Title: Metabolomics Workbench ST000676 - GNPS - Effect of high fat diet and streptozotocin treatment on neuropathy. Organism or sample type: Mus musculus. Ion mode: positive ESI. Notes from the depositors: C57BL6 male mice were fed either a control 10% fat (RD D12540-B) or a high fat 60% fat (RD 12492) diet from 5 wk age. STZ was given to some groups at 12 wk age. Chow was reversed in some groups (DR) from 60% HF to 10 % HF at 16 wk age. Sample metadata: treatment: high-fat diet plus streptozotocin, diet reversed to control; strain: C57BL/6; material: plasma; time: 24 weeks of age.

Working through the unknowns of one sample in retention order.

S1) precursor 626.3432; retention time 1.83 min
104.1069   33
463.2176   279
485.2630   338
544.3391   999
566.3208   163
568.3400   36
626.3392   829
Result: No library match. Candidate ion formulas, none certain: C28H52NO14+, score 0.13. Mass differences fit C2H4O2 to 566.3208.

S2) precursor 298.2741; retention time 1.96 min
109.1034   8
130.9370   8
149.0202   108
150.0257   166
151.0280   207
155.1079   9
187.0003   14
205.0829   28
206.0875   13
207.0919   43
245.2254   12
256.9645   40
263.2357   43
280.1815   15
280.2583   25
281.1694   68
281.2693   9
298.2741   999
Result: Ion formula C18H36NO2+; adduct and structure open. A better scan would help confirm this.

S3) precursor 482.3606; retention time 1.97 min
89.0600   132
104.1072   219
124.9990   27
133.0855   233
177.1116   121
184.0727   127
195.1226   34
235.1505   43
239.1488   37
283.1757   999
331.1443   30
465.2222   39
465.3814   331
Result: Ion formula probably C24H53NO6P+.

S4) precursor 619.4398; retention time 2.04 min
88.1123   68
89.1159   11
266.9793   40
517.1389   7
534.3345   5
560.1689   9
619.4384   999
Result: Ion formula C31H64NaO10+; adduct and structure open. Another ion of the same compound would help confirm this.

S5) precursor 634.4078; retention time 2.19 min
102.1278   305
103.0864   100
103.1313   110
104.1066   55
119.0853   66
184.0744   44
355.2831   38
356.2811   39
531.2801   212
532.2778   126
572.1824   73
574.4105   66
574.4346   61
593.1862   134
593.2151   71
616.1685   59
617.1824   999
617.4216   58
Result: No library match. No confident formula. By mass alone: 104.1066 C5H14NO+, 103.0864 C4H11N2O+, 102.1278 C6H16N+.

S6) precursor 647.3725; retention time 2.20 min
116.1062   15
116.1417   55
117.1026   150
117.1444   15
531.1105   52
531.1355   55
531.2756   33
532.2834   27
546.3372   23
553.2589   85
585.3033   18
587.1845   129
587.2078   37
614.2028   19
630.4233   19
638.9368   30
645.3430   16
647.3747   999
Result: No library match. No confident formula. By mass alone: 117.1026 C5H13N2O+, 116.1417 C7H18N+.

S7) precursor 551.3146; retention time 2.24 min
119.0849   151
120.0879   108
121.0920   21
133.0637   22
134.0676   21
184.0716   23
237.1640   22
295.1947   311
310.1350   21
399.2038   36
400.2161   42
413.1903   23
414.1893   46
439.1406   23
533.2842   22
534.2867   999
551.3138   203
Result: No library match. Candidate ion formulas, none certain: C32H43N2O6+, score 0.40. Mass differences fit NH3 to 534.2867.

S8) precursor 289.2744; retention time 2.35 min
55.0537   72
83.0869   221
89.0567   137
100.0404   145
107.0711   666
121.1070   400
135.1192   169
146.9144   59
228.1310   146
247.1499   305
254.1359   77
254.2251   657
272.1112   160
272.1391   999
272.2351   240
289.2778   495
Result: Ion formula probably C17H37O3+. A better scan would help confirm this.
